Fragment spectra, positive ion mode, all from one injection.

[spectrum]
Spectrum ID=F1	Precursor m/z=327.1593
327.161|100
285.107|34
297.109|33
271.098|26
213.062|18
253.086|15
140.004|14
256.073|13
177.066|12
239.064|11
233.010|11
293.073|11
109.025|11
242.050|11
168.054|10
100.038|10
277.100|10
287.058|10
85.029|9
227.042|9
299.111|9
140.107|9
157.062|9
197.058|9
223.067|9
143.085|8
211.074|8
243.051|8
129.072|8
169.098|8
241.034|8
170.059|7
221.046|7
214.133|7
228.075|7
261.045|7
Ion formula probably C20H23O4+. Some main peaks are unassigned, so the spectrum may be mixed. Retention time: 2.4 min.

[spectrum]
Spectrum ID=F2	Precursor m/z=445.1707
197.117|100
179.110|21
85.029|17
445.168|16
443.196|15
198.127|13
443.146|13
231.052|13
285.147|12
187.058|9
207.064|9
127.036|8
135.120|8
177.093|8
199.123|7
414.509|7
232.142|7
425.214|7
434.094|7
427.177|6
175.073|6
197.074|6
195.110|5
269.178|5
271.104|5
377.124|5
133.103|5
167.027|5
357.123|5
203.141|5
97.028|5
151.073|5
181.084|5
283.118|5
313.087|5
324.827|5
Ion formula probably C20H29O11+. This scan alone may not settle the call. Estimated probability 0.79. Retention time: 2.2 min.
Assigned peaks: 85.029 C4H5O2+ | 97.028 C5H5O2+ | 181.084 C10H13O3+ | 197.117 C11H17O3+ | 203.141 C14H19O+ | 207.064 C11H11O4+ | 271.104 C9H19O9+ | 283.118 C14H19O6+ | 285.147 C18H21O3+ | 377.124 C19H21O8+ (loss of CH8O3) | 445.168 C20H29O11+ (precursor)

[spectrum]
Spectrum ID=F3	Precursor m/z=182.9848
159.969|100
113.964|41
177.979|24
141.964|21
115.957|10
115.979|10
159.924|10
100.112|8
Reads as inorganic or metal-containing ion. Estimated probability 0.80. Retention time: 2.4 min.

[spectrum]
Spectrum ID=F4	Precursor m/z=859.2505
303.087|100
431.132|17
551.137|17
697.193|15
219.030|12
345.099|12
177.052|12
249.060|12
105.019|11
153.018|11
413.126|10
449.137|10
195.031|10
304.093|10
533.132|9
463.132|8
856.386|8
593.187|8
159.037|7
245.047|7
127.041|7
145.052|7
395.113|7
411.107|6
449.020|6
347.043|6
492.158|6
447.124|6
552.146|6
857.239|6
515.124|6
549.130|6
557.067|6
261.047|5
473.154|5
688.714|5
Ion C37H47O23+, likely [M+H]+ of C37H46O23; structure open. Class: Flavonoids. Estimated probability 0.86. Retention time: 2.5 min.
Assigned peaks: 105.019 C3H5O4+ | 153.018 C7H5O4+ | 219.030 C11H7O5+ | 249.060 C9H13O8+ | 261.047 C6H13O11+ | 303.087 C16H15O6+ | 345.099 C18H17O7+ | 347.043 C9H15O14+ | 395.113 C22H19O7+ | 411.107 C22H19O8+ | 431.132 C22H23O9+ | 447.124 C29H19O5+ | 449.137 C29H21O5+ | 515.124 C18H27O17+ | 549.130 C18H29O19+ | 551.137 C25H27O14+ | 557.067 C18H21O20+ | 697.193 C31H37O18+

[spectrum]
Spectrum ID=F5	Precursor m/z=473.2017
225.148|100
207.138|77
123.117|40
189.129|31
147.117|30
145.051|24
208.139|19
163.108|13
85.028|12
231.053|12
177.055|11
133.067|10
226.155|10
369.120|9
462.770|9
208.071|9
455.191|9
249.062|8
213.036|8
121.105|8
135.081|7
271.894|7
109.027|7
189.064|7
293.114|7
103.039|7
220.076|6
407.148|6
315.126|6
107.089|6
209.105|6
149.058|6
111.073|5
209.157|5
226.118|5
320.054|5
Ion C22H33O11+, likely [M+H]+ of C22H32O11; structure open. Estimated probability 0.89. Retention time: 2.2 min.
Assigned peaks: 85.028 C4H5O2+ | 103.039 C4H7O3+ | 109.027 C6H5O2+ | 123.117 C9H15+ | 135.081 C9H11O+ | 147.117 C11H15+ | 177.055 C10H9O3+ | 189.129 C13H17O+ | 207.138 C13H19O2+ | 225.148 C13H21O3+ | 249.062 C9H13O8+ | 315.126 C11H23O10+ | 369.120 C17H21O9+ | 455.191 C22H31O10+ (loss of H2O)

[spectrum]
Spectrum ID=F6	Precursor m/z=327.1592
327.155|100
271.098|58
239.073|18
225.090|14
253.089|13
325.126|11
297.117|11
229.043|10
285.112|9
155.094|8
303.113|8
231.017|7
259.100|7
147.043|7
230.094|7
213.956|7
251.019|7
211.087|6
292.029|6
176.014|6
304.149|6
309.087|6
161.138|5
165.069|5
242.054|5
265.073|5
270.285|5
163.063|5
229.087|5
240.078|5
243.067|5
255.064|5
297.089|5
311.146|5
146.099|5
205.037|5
Mass differences fit C3H6 to 285.112, C4H8 to 271.098. Retention time: 2.2 min.

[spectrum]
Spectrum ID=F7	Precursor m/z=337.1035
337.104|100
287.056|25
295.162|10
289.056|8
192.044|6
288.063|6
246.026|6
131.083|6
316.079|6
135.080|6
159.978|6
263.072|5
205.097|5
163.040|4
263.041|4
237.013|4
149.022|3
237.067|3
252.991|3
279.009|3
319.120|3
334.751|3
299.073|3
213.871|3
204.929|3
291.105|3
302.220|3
Ion formula probably C27H13+. Possibly formed in the source. Retention time: 2.4 min.

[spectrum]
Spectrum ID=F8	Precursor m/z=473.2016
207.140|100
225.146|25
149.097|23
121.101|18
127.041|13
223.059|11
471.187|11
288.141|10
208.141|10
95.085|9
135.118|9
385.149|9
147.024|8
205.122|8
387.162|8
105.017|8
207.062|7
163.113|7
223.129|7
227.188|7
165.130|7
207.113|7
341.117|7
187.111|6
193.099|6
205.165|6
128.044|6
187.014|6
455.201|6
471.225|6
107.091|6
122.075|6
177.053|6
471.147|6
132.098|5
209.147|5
Ion formula probably C22H33O11+. Estimated probability 0.82. Retention time: 2.3 min.
Assigned peaks: 95.085 C7H11+ | 105.017 C3H5O4+ | 121.101 C9H13+ | 135.118 C10H15+ | 149.097 C10H13O+ | 187.111 C13H15O+ | 193.099 C15H13+ | 205.122 C13H17O2+ | 207.140 C13H19O2+ | 223.059 C11H11O5+ | 385.149 C18H25O9+ (loss of C4H8O2) | 387.162 C18H27O9+ (loss of C4H6O2)

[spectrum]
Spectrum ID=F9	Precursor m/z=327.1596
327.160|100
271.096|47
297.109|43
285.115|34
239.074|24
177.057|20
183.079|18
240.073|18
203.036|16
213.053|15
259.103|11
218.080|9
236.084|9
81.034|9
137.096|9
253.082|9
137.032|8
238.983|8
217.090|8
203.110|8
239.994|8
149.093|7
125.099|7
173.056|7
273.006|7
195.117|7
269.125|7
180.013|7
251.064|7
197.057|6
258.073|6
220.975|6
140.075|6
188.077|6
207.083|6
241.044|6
Ion formula probably C20H23O4+. Retention time: 2.2 min.

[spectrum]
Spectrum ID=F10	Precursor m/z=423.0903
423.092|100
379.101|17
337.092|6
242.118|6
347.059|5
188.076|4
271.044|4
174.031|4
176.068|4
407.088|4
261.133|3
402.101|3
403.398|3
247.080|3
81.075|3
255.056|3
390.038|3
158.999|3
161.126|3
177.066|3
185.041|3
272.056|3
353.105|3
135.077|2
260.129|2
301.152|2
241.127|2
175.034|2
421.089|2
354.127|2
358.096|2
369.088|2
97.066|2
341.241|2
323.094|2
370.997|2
Mass differences fit CO2 to 379.101, C3H2O3 to 337.092. Fragments with one fitting formula: 97.066 C6H9O+. Retention time: 2.5 min.

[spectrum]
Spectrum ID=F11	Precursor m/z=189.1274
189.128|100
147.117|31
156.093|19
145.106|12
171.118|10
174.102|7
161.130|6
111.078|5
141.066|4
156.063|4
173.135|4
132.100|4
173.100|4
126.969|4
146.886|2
Ion C13H17O+, likely [M+H]+ of C13H16O; structure open. Estimated probability 0.81. Retention time: 2.2 min.
Assigned peaks: 147.117 C11H15+ (loss of C2H2O) | 171.118 C13H15+ (loss of H2O) | 189.128 C13H17O+ (precursor)
Ranked candidates for C13H16O [M+H]+: 3,3,5,6-Tetramethyl-1-indanone, Cc1cc2c(cc1C)C(C)(C)CC2=O 0.07 | 4,6,10-trimethylspiro[4.5]deca-3,6,9-trien-8-one, CC1=CCCC12C(C)=CC(=O)C=C2C 0.07 | 4,4,6,6-tetramethylinden-5-one, CC1(C)C=C2C=CC=C2C(C)(C)C1=O 0.06 | 3-ethyl-8a-methyl-2,3-dihydroazulen-1-one, CCC1CC(=O)C2(C)C=CC=CC=C12 0.06 | 3-(2,4,6-trimethylphenyl)cyclobutan-1-one, Cc1cc(C)c(C2CC(=O)C2)c(C)c1 0.04 | not listed 0.70

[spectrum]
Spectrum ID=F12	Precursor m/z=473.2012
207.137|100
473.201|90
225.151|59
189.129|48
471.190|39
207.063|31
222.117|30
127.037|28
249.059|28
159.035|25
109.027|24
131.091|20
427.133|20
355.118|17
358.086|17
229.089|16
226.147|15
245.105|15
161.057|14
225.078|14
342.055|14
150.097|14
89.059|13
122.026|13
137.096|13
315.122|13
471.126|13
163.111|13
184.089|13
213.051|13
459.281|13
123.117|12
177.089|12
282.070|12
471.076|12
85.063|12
Ion formula probably C22H33O11+. Retention time: 2.1 min.

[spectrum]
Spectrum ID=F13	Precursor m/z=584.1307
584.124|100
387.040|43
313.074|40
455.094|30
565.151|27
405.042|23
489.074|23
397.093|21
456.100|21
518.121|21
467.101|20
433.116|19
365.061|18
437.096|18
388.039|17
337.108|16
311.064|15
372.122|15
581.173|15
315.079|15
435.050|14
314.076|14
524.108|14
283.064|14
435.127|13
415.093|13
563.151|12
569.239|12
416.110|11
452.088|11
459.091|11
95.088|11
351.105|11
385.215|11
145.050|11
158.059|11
Mass differences fit C2H4O2 to 524.108, C5H8O4 to 452.088. Retention time: 2.3 min.

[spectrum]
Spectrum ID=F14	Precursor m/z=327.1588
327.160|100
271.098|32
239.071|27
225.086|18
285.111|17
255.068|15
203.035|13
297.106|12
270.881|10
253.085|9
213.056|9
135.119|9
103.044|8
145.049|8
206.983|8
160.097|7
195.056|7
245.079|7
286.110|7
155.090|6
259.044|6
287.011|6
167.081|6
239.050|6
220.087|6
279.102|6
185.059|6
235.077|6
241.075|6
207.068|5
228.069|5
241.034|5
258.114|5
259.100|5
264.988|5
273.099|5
Ion formula probably C20H23O4+. Retention time: 2.3 min.

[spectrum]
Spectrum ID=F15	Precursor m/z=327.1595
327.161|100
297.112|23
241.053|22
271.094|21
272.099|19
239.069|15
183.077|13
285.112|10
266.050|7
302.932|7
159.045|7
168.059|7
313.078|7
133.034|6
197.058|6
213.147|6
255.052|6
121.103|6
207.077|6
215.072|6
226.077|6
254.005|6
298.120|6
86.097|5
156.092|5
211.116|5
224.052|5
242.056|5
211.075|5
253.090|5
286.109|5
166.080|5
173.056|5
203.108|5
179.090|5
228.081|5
Mass differences fit C3H6 to 285.112. Fragments with one fitting formula: 121.103 C9H13+, 86.097 C5H12N+. Possible markers: 86.097 (leucine or isoleucine immonium). Retention time: 2.2 min.

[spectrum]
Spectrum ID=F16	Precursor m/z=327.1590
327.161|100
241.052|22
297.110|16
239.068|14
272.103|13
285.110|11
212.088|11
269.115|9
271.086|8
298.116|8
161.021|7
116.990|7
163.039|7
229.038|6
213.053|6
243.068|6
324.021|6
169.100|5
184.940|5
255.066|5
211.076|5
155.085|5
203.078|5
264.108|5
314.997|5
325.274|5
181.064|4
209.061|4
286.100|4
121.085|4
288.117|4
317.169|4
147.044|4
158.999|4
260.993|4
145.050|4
Ion formula probably C20H23O4+. Retention time: 2.3 min.

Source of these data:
Source: Citrus sinensis
Mass spectrometer: maXis 4G
Preparation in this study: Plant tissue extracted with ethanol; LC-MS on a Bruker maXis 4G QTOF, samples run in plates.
Hlb disease rating: 1
Genotype: rootstock: Swingle
Strain: Hamlin
Health: Survivor
Material: Leaf
Project: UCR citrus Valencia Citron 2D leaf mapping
